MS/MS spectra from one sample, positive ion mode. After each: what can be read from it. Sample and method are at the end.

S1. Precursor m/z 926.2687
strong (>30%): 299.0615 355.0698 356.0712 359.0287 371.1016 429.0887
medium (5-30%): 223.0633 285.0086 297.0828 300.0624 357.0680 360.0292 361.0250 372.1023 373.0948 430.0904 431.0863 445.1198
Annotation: Likely siloxane background ion. It comes off at 684 s.

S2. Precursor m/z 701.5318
strong (>30%): 419.2780 [C25H39O5+] 701.5322 [C43H73O7+ precursor]
medium (5-30%): 420.2798 699.5767
weak (<5%): 421.2787 698.4570 698.5550 698.5981 699.9698
Annotation: Tentative composition C43H73O7+. It comes off at 713 s.

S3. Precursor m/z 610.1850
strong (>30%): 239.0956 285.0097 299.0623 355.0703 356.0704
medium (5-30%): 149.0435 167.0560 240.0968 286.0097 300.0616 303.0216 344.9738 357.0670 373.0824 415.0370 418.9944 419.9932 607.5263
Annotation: Likely siloxane background ion. It comes off at 696 s.

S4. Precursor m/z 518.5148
strong (>30%): 133.0866 151.0968 [C6H15O4+]
medium (5-30%): 89.0607 516.3600 516.3988
Annotation: Tentative composition C31H68NO4+. It comes off at 727 s.
Candidates for C31H64O4 [M+NH4]+, with the chance of each: 2-[2-(2-pentacosoxyethoxy)ethoxy]ethanol, CCCCCCCCCCCCCCCCCCCCCCCCCOCCOCCOCCO 12%; other 88%

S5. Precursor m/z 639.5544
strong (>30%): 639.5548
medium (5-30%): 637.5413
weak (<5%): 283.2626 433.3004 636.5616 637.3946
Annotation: Formula candidates: C39H75O6+ (60% of fragment height). It comes off at 752 s.

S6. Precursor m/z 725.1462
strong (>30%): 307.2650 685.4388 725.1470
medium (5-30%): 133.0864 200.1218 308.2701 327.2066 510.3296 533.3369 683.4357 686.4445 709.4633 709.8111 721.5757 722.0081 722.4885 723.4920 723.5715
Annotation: Low-mass fragments fit 133.0864 C6H13O3+. It comes off at 740 s.

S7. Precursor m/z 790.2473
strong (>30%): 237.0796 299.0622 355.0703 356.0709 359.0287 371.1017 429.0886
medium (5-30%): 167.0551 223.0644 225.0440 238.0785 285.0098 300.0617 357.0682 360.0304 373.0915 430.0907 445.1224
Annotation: Likely siloxane background ion. It comes off at 677 s.

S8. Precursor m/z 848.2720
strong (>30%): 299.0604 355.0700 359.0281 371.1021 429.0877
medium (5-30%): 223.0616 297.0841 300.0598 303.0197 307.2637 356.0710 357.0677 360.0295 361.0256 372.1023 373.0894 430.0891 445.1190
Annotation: Likely siloxane background ion. It comes off at 751 s.

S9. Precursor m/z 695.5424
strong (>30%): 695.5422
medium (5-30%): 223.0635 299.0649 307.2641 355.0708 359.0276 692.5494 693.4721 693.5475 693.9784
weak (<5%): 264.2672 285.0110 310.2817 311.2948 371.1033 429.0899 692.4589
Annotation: Likely siloxane background ion. It comes off at 676 s.

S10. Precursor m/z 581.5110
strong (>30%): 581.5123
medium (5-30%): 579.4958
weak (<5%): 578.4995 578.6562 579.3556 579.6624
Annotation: Tentative composition C34H70NaO5+. This ion alone may not settle the call. It comes off at 736 s.

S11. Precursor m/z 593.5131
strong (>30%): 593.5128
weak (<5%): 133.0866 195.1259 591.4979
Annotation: Tentative composition C37H69O5+. It comes off at 769 s.

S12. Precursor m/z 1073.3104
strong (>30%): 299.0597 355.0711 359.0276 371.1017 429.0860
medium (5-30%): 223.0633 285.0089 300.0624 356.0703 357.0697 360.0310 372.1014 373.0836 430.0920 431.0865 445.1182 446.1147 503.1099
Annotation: Likely siloxane background ion. It comes off at 759 s.

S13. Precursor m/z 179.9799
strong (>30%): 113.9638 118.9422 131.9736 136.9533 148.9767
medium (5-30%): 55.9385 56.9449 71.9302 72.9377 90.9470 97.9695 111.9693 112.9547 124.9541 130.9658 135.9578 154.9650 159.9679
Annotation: Likely inorganic or metal-containing ion. It comes off at 797 s.

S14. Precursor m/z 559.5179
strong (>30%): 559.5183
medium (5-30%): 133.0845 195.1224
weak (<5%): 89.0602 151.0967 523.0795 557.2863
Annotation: [M+Na]+ of C34H68N2O2; a weak lead is N-[2-(hexadecanoylamino)ethyl]hexadecanamide, CCCCCCCCCCCCCCCC(=O)NCCNC(=O)CCCCCCCCCCCCCCC or something close to it. Likely class: Fatty Acyls. This ion alone may not settle the call. It comes off at 714 s.

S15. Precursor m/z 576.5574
strong (>30%): 133.0851 195.1225 [C8H19O5+]
medium (5-30%): 89.0608 151.0948 177.1124 196.1270 573.4541
Annotation: C34H74NO5+; most likely C34H70O5 as [M+NH4]+. No structure assigned. It comes off at 737 s.
Candidates for C34H70O5 [M+NH4]+, with the chance of each: CCCCCCCCCCCCCCCCCCCCCCCCCCOCCOCCOCCOCCO (in silico) 17%; CCCCCCCCCCCCCOCCOCCOCCOCCOCCCCCCCCCCCCC 7%; other 76%

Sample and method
Instrument: maXis
Preparation in this study: Standard ethanol extraction; C18 reversed-phase UHPLC, Bruker maXis Impact QTOF, positive polarity LC-MS/MS.
Study design: Untargeted metabolomics survey of fermented liquids, beverages and infant formulas from the Global FoodOmics project, extracted with ethanol. The runs cover many different food types with no treatment design; blanks and standard mixes are included.
Sample metadata: method: C18 RP-UHPLC, positive polarity, maXis Impact; run type: standard; material: standard mix
Study: GFOP - Food - Plate18 fermentedLQ
MassIVE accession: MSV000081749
